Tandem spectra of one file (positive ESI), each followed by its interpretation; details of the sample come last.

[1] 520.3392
Very strong (50-100%): 184.0712 [C5H15NO4P+], 520.3396 [precursor] | Medium (5-20%): 104.1012, 124.9985 [C2H6O4P+], 221.1304, 261.1055, 278.1833, 337.1039, 503.3546, 517.2552, 517.3104, 517.3691, 518.3436, 518.3992 | Weak (0-5%): 80.0501 [C5H6N+], 161.0945 [C11H13O+], 305.1033, 475.0955
ID: Tentative composition C26H51NO7P+. Likely class: Glycerophospholipids. Estimated probability 0.87. It comes off at 257 s.

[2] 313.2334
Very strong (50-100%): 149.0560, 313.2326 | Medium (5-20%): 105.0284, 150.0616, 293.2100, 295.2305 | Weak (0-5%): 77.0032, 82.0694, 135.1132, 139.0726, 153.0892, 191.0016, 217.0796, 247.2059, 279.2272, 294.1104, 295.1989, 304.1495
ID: The ion is C18H33O4+. This scan alone may not settle the call. It comes off at 259 s.

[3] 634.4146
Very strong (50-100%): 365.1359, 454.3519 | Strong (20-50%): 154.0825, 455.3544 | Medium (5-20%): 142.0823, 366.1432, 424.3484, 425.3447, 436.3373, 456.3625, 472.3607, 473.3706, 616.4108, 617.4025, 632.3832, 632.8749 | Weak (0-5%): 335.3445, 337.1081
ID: Mass differences fit C6H10O5 to 472.3607, C6H12O6 to 454.3519. No confident formula. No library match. It comes off at 268 s.

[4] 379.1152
Very strong (50-100%): 163.0729, 379.1138 [precursor] | Medium (5-20%): 80.0422, 164.0754, 177.1262 [C12H17O+], 249.1237, 282.1667, 377.0034, 377.2283 | Weak (0-5%): 137.0918, 149.0593 [C9H9O2+], 215.2010, 283.2453, 293.2234, 335.6955, 348.0918, 365.2010, 377.1951
ID: Tentative composition C20H20NaO6+. Estimated probability 0.72. It comes off at 270 s.

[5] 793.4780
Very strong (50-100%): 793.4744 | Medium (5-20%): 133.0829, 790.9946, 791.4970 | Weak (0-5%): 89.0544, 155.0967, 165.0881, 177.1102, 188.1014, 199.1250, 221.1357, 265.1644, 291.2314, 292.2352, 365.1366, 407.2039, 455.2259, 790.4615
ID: Tentative composition C36H73O18+. It comes off at 275 s.

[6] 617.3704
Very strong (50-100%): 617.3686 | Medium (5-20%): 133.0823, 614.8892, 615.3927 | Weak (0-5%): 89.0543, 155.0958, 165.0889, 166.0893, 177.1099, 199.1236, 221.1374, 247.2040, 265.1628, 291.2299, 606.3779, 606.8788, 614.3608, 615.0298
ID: Tentative composition C28H57O14+. This scan alone may not settle the call. It comes off at 278 s.

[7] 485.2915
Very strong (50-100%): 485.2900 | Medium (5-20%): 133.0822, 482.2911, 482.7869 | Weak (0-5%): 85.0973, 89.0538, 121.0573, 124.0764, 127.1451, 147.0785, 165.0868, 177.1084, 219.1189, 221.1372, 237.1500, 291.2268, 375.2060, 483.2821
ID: Fragments with one fitting formula: 124.0764 C7H10NO+. No confident formula. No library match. It comes off at 281 s.

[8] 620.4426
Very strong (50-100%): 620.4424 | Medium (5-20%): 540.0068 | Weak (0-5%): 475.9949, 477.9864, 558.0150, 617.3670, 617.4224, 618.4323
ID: Tentative composition C32H62NO10+. The call may need more than this one scan. It comes off at 291 s.

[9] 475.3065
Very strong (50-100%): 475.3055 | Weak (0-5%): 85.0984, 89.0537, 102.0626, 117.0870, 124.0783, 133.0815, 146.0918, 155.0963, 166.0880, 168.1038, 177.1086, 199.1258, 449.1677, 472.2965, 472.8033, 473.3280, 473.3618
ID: No confident formula. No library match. It comes off at 292 s.

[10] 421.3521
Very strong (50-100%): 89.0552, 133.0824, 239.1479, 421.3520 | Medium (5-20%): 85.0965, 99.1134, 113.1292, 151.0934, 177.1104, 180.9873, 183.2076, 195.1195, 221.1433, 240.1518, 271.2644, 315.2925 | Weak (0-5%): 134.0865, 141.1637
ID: The ion is C23H49O6+. This scan alone may not settle the call. It comes off at 299 s.

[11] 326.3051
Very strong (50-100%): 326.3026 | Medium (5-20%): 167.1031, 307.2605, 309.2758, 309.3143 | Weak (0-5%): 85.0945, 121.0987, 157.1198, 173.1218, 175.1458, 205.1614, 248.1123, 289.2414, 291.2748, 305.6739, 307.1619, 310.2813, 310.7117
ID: Tentative composition C20H40NO2+. It comes off at 304 s.

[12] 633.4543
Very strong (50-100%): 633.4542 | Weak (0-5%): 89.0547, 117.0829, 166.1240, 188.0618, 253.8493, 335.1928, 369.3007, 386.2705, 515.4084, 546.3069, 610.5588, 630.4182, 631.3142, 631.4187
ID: Tentative composition C32H66NaO10+. Another ion of the same compound would help confirm this. It comes off at 308 s.

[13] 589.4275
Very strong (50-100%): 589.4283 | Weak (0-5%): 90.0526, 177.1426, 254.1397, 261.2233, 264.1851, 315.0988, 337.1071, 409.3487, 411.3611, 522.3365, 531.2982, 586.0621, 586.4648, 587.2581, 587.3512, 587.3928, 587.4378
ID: Tentative composition C30H62NaO9+. Another ion of the same compound would help confirm this. It comes off at 311 s.

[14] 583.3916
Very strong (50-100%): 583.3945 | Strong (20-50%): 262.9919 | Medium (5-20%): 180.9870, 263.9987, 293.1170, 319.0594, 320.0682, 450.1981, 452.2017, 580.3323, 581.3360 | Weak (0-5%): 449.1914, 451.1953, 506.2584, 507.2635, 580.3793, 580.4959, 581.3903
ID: Tentative composition C34H56NaO6+. Another ion of the same compound would help confirm this. It comes off at 317 s.

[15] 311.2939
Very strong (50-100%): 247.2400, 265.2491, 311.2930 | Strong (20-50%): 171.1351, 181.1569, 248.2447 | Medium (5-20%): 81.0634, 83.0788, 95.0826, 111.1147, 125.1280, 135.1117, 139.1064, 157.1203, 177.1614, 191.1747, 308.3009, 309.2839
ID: Likely formula C20H38O2 ([M+H]+, ion C20H39O2+). It comes off at 327 s.

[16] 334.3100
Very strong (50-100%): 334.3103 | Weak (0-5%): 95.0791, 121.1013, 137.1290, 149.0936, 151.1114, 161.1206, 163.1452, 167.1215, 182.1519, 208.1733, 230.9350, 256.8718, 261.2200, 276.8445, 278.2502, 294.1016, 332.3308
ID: Tentative composition C22H40NO+. This scan alone may not settle the call. It comes off at 330 s.

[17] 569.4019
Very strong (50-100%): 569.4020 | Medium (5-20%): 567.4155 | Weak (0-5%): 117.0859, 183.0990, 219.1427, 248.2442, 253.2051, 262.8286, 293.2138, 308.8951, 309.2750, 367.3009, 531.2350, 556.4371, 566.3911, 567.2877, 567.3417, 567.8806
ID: Tentative composition C30H58NaO8+. Another ion of the same compound would help confirm this. It comes off at 331 s.

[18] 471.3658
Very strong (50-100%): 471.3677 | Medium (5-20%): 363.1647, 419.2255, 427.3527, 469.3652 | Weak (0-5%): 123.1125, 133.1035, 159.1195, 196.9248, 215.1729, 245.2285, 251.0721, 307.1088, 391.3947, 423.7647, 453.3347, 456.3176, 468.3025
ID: Tentative composition C25H52NaO6+. Another ion of the same compound would help confirm this. It comes off at 331 s.

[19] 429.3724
Very strong (50-100%): 165.0903 [C10H13O2+] | Medium (5-20%): 166.0938, 206.1258, 233.1523 [C15H21O2+], 427.3535, 429.3712 [precursor] | Weak (0-5%): 137.0911, 137.1314, 149.1251, 174.1306, 175.0915, 191.1156, 201.0909, 223.1099, 228.1478, 241.2074, 273.2680, 397.3398
ID: Tentative composition C29H49O2+. Estimated probability 0.65. It comes off at 345 s.

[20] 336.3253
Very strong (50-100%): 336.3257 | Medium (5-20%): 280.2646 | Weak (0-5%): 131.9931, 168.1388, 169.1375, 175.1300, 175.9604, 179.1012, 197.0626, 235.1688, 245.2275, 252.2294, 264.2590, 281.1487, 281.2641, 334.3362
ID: Tentative composition C22H42NO+. This scan alone may not settle the call. It comes off at 346 s.

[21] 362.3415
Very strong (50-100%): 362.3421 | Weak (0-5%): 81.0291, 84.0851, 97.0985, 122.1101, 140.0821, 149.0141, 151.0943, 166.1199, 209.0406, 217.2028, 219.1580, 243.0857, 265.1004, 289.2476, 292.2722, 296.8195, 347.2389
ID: The ion is C24H44NO+. This scan alone may not settle the call. It comes off at 349 s.

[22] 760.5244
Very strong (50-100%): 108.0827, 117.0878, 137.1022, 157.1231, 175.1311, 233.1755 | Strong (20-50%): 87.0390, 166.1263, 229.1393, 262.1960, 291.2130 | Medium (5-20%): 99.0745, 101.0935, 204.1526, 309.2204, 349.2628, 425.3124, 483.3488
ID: Fragments with one fitting formula: 157.1231 C9H17O2+. No confident formula. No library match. It comes off at 374 s.

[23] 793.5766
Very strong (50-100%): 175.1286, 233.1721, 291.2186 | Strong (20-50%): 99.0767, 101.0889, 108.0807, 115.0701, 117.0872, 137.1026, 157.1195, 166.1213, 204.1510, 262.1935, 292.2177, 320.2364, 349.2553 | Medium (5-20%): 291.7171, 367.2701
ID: Tentative composition C44H83NaO8P+. Another ion of the same compound would help confirm this. It comes off at 379 s.

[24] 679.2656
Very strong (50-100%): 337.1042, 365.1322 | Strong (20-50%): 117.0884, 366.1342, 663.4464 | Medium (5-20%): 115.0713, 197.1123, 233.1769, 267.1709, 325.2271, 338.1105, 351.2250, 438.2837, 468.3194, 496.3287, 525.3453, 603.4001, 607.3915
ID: No confident formula. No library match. It comes off at 384 s.

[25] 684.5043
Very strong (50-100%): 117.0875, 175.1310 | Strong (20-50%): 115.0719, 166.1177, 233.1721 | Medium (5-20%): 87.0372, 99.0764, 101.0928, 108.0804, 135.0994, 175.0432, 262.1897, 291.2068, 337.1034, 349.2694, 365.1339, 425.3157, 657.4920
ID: Mass differences fit HCN to 657.4920. Fragments with one fitting formula: 135.0994 C6H15O3+. No confident formula. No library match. It comes off at 393 s.

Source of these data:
Organism: Homo sapiens
Instrument: maXis
Study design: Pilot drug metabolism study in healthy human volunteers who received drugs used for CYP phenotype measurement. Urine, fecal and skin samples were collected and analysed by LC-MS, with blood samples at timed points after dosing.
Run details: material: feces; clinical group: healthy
Study: DrugMetabolism
MassIVE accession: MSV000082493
